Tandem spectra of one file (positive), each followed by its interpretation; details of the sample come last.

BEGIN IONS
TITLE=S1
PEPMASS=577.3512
577.3517 100 C31H49N2O8+ precursor
575.4115 8
561.3479 8
560.3472 25 C31H48N2O7+•
559.3381 63 C31H47N2O7+ (H2O lost)
478.2952 6
477.2997 24 C26H41N2O6+
460.2930 7
459.2867 20 C26H39N2O5+
434.1222 4
164.9322 4
END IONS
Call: Ion formula probably C31H49N2O8+. (p = 0.50). RT = 7.3 min

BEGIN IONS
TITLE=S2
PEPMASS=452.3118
452.3107 33 C24H42N3O5+ precursor
450.2977 87
449.2923 4
431.3340 6
415.1687 4
408.3288 5
407.3206 6
406.3080 21 C23H40N3O3+ (CH2O2 lost)
405.2948 27
404.2910 100 C23H38N3O3+ (CH4O2 lost)
391.2074 7
389.2774 9
386.2808 9 C23H36N3O2+ (CH6O3 lost)
377.2818 5 C22H37N2O3+ (C2H5NO2 lost)
325.1552 4
168.1028 19 C9H14NO2+
166.0886 3
157.0818 4
156.0787 10
147.1117 3
139.1126 4 C9H15O+
137.0971 4
135.1186 5 C10H15+
133.1016 4
126.0951 7
110.0717 18 C5H8N3+
108.0827 3
95.0628 4
END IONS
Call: C24H42N3O5+; most likely C24H41N3O5 as [M+H]+. No structure assigned. A better scan would help confirm this. (p = 0.85). RT = 4.5 min.
Structure candidates for C24H41N3O5 [M+H]+, most likely first: O=C(O)CCCCCCCCCCCCCCCCC(=O)NC(Cc1cnc[nH]1)C(=O)O (in silico) (0.10) | O=C(CCCCCCCC1OC1CCCCCCCCO)NC(Cc1cnc[nH]1)C(=O)O (in silico) (0.03) | none of these (0.87)

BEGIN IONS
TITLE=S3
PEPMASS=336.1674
336.1670 49 C15H22N5O4+ precursor
264.1086 8
221.1226 16
220.1205 100 C10H14N5O+
201.1228 4
173.1291 9 C8H17N2O2+
148.0630 29 C6H6N5+
136.0640 4
128.1089 4
126.0559 3
86.0978 8 C5H12N+
END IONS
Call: C15H22N5O4+; most likely C15H21N5O4 as [M+H]+. No structure assigned. (p = 0.88). RT = 0.4 min

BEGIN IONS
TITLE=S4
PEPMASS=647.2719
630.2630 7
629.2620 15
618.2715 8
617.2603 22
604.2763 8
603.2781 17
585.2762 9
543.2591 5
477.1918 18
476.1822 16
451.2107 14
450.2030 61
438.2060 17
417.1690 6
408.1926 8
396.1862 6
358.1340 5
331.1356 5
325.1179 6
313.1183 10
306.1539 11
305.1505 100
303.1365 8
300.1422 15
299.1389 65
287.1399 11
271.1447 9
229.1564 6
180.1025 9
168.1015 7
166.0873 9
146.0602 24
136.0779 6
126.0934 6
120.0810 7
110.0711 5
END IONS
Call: Precursor loses H2O to 629.2620, CH2O to 617.2603. Low-mass fragments fit 120.0810 C8H10N+. No confident formula. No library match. RT = 4.0 min

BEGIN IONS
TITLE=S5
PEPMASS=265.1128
218.9844 5
200.9741 8
182.9637 10
154.9679 4
144.9836 3
144.0480 41 C6H10NOS+
138.9742 6
132.1026 4
123.0743 4
122.0720 100 C6H8N3+
108.9609 3
81.0456 9 C4H5N2+
END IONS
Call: The ion is C12H17N4OS+. A better scan would help confirm this. (p = 0.96). RT = 0.2 min

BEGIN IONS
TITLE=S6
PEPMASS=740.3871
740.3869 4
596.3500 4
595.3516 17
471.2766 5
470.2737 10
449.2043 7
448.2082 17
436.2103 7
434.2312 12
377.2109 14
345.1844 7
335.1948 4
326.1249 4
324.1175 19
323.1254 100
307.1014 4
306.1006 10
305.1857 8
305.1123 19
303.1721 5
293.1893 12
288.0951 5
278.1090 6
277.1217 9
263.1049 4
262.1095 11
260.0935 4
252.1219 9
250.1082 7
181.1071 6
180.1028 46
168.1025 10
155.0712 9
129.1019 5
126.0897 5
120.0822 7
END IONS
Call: Low-mass fragments fit 155.0712 C8H11O3+, 120.0822 C8H10N+. No confident formula. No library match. RT = 4.4 min

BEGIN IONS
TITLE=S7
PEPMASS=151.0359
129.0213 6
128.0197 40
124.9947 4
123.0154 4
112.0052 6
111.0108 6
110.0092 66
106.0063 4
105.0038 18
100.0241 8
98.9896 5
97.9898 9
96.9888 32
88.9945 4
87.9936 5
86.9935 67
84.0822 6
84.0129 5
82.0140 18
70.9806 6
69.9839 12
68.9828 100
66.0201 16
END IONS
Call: Likely magnesium adduct ion: MgC5H7N2O2+. (p = 0.53). RT = 0.2 min

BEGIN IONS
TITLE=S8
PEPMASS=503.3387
501.3608 11
501.3158 11
458.3305 5
457.3314 10
439.3217 16 C29H43O3+ (CH2O2 + H2O lost)
421.3063 7
412.3272 9
411.3281 14 C28H43O2+ (C2H4O4 lost)
395.3336 11 C28H43O+
394.3133 5
393.3156 15 C28H41O+
207.1393 8 C13H19O2+
204.1806 9
203.1805 100 C15H23+
201.1661 9
193.1578 5
192.1419 5
191.1431 13 C13H19O+
189.1648 16 C14H21+
189.1288 17 C13H17O+
187.1500 16 C14H19+
187.1143 5
185.1352 7
177.1621 9
175.1487 19 C13H19+
173.1341 13 C13H17+
163.1491 15 C12H19+
163.1118 7 C11H15O+
161.1360 7
157.1025 5 C12H13+
149.1317 12
147.1187 15
145.1037 6
135.1172 10 C10H15+
119.0863 16 C9H11+
81.0746 5
END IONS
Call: [M+H]+ of C30H46O6; probably Medicagenic acid, CC1(C)CCC2(C(=O)O)CCC3(C)C(=CCC4C5(C)CC(O)C(O)C(C)(C(=O)O)C5CCC43C)C2C1 or a near isomer. Class: Prenol lipids. (p = 0.80). RT = 5.8 min.
Structure candidates for C30H46O6 [M+H]+, most likely first: Medicagenic acid, CC1(C)CCC2(C(=O)O)CCC3(C)C(=CCC4C5(C)CC(O)C(O)C(C)(C(=O)O)C5CCC43C)C2C1 (0.34) | none of these (0.66)

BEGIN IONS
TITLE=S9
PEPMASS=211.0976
193.0862 4
165.0919 12 C10H13O2+ (CH2O2 lost)
150.0639 3
149.0606 56 C9H9O2+ (C2H6O2 lost)
147.0813 4
124.0487 5
123.0449 100 C7H7O2+ (C4H8O2 lost)
121.0661 10 C8H9O+ (C3H6O3 lost)
107.0499 3
95.0496 3
END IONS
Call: Tentatively O=C(O)CCCCc1cc(O)cc(O)c1 (C11H14O4, [M+H]+). (p = 0.59). RT = 3.0 min.
Structure candidates for C11H14O4 [M+H]+, most likely first: O=C(O)CCCCc1cc(O)cc(O)c1 (0.59) | 5-34DiHydroxyPhenylValeric acid, O=C(O)CCCCc1ccc(O)c(O)c1 (0.06) | none of these (0.35)

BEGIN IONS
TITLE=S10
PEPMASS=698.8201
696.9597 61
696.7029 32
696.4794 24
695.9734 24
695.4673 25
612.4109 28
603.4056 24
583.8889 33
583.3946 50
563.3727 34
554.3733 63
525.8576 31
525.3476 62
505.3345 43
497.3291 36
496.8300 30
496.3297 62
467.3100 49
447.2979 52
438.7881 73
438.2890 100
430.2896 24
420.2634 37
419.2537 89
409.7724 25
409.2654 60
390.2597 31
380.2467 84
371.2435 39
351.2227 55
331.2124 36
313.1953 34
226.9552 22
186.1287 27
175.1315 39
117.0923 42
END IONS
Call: Low-mass fragments fit 117.0923 C6H13O2+. No confident formula. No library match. RT = 10.9 min

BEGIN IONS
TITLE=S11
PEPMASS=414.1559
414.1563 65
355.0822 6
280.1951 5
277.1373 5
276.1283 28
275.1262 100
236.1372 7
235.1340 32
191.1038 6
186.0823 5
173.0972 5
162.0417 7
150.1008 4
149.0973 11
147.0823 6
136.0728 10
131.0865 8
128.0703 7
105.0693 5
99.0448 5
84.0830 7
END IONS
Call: Low-mass fragments fit 149.0973 C10H13O+, 131.0865 C10H11+, 99.0448 C5H7O2+. No confident formula. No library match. RT = 2.2 min

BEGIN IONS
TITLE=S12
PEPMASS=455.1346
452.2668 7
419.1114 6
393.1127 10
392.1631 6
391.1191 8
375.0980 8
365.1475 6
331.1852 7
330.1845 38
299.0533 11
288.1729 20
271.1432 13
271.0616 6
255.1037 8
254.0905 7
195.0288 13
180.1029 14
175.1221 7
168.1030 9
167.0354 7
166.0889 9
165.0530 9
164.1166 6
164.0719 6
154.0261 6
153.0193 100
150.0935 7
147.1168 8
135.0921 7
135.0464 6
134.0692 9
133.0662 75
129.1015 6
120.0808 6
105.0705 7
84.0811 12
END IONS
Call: Low-mass fragments fit 147.1168 C11H15+, 135.0921 C8H11N2+, 120.0808 C8H10N+, 105.0705 C8H9+, 84.0811 C5H10N+. No confident formula. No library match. RT = 3.9 min

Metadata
Organism: Homo sapiens
Acquired on: maXis
Preparation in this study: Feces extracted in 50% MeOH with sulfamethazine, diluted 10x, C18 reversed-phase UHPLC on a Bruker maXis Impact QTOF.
Study design: Fecal samples from people with HIV who use opioids and methamphetamine were profiled by untargeted metabolomics. Each sample was run with and without a buffer, alongside blanks and standard mixes. The design mainly compares the two preparations.
Extract: 50% methanol
Method: C18 RP-UHPLC, Bruker maXis Impact
Material: feces
Treatment: no buffer
Clinical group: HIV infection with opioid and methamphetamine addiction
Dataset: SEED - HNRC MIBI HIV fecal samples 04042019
Tags: CMI, SEED, HIV, fecal, Human
